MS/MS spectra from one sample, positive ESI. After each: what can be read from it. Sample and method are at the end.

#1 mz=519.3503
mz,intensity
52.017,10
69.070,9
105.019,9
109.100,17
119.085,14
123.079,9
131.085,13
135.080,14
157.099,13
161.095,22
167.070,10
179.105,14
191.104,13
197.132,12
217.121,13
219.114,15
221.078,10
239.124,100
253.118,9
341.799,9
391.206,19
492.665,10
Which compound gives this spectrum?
Fragments with one fitting formula: 167.070 C9H11O3+, 131.085 C10H11+, 119.085 C9H11+, 109.100 C8H13+, 69.070 C5H9+, 52.017 C3H2N+. Formula: undetermined. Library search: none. RT = 8.4 min

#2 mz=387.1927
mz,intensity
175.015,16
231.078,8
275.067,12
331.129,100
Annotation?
Tentative composition C21H27N2O5+. This scan alone may not settle the call. RT = 8.4 min

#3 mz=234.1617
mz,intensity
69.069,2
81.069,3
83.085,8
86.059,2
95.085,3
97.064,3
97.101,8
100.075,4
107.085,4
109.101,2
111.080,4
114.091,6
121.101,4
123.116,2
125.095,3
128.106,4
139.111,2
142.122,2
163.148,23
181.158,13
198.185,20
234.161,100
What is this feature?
Tentative composition C12H25ClNO+. RT = 8.7 min.
Fragment ions: m/z 69.069 C5H9+ (C7H16ClNO lost); m/z 81.069 C6H9+ (C6H16ClNO lost); m/z 83.085 C6H11+ (C6H14ClNO lost); m/z 86.059 C4H8NO+ (C8H17Cl lost); m/z 95.085 C7H11+ (C5H14ClNO lost); m/z 97.064 C6H9O+ (C6H16ClN lost); m/z 97.101 C7H13+ (C5H12ClNO lost); m/z 100.075 C5H10NO+ (C7H15Cl lost); m/z 107.085 C8H11+ (C4H14ClNO lost); m/z 109.101 C8H13+ (C4H12ClNO lost); m/z 111.080 C7H11O+ (C5H14ClN lost); m/z 114.091 C6H12NO+ (C6H13Cl lost); m/z 121.101 C9H13+ (C3H12ClNO lost); m/z 123.116 C9H15+ (C3H10ClNO lost); m/z 125.095 C8H13O+ (C4H12ClN lost); m/z 128.106 C7H14NO+ (C5H11Cl lost); m/z 142.122 C8H16NO+ (C4H9Cl lost); m/z 198.185 C12H24NO+ (HCl lost); m/z 234.161 C12H25ClNO+ (precursor)

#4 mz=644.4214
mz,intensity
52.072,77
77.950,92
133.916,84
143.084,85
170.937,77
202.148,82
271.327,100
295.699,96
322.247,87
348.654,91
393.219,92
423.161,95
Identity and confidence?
Ion formula C30H62NO13+; adduct and structure open. This scan alone may not settle the call. RT = 8.3 min

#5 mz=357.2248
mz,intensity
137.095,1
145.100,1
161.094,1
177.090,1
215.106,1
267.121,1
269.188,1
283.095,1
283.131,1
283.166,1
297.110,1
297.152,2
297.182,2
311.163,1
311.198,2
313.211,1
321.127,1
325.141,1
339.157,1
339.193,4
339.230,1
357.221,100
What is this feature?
Formula: undetermined. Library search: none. RT = 8.5 min

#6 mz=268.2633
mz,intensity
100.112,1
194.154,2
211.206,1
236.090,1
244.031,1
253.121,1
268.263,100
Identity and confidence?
Ion formula C17H34NO+; adduct and structure open. This scan alone may not settle the call. RT = 8.5 min

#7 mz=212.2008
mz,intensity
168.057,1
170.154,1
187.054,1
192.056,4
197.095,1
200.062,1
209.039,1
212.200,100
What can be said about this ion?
Tentative composition C13H26NO+. This scan alone may not settle the call. RT = 8.2 min

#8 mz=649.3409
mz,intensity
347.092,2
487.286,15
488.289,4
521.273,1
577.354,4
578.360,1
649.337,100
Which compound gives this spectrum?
C29H54NaO14+; most likely C29H54O14 as [M+Na]+. No structure assigned. RT = 8.5 min.
Fragment ions: m/z 347.092 C12H20NaO10+; m/z 487.286 C23H44NaO9+ (C6H10O5 lost); m/z 521.273 C28H41O9+ (CH13NaO5 lost); m/z 649.337 C29H54NaO14+ (precursor)

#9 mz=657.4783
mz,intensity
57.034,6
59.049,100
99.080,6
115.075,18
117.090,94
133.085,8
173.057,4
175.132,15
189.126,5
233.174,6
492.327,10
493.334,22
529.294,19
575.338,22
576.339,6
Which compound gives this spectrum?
[M+H]+ of C33H68O12, probably PPG (11), CC(O)COC(C)COC(C)COC(C)COC(C)COC(C)COC(C)COC(C)COC(C)COC(C)COC(C)CO. RT = 8.7 min.
Fragment ions: m/z 57.034 C3H5O+; m/z 59.049 C3H7O+; m/z 99.080 C6H11O+; m/z 115.075 C6H11O2+; m/z 117.090 C6H13O2+; m/z 133.085 C6H13O3+; m/z 175.132 C9H19O3+; m/z 189.126 C13H17O+; m/z 233.174 C12H25O4+
Ranked candidates for C33H68O12 [M+H]+: PPG (11), CC(O)COC(C)COC(C)COC(C)COC(C)COC(C)COC(C)COC(C)COC(C)COC(C)COC(C)CO 0.88; none of these 0.12

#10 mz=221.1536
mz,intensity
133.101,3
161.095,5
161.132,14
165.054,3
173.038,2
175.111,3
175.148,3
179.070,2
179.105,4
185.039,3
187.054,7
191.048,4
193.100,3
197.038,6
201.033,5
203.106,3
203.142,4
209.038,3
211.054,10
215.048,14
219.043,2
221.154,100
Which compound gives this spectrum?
C14H21O2+; most likely C14H20O2 as [M+H]+. No structure assigned. RT = 8.5 min

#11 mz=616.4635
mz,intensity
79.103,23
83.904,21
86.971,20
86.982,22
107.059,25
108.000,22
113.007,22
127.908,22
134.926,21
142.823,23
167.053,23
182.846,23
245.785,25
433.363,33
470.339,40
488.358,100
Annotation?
Ion formula C30H66NO11+; adduct and structure open. This scan alone may not settle the call. RT = 8.3 min

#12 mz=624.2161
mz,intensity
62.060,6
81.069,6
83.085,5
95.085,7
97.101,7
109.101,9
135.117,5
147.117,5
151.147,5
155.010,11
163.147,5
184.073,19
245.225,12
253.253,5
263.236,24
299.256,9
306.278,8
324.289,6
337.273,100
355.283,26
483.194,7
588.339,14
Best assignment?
Fragments with one fitting formula: 109.101 C8H13+, 97.101 C7H13+, 95.085 C7H11+, 81.069 C6H9+, 62.060 C2H8NO+. Formula: undetermined. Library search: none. RT = 8.6 min

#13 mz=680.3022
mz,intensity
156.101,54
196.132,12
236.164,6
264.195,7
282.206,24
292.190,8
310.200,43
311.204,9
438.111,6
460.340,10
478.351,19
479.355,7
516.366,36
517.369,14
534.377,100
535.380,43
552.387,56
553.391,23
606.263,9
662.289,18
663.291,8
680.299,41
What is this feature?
Neutral losses: H2O to 662.289. Fragments with one fitting formula: 156.101 C8H14NO2+. Formula: undetermined. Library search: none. RT = 8.6 min

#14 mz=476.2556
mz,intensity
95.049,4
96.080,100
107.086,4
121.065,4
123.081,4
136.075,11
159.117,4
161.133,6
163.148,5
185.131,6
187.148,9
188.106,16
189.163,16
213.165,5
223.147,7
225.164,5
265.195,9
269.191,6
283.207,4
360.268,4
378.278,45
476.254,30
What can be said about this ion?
Neutral losses: H3PO4 to 378.278. Fragments with one fitting formula: 96.080 C6H10N+. Formula: undetermined. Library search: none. RT = 8.4 min

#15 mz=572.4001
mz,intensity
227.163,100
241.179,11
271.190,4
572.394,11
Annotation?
Tentative composition C27H58NO11+. The call may need more than this one scan. RT = 8.4 min.
Fragment ions: m/z 227.163 C13H23O3+; m/z 241.179 C14H25O3+; m/z 271.190 C15H27O4+; m/z 572.394 C27H58NO11+ (precursor)

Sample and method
Source given for the study: environmental samples
Instrument: LTQ Orbitrap Elite
Sample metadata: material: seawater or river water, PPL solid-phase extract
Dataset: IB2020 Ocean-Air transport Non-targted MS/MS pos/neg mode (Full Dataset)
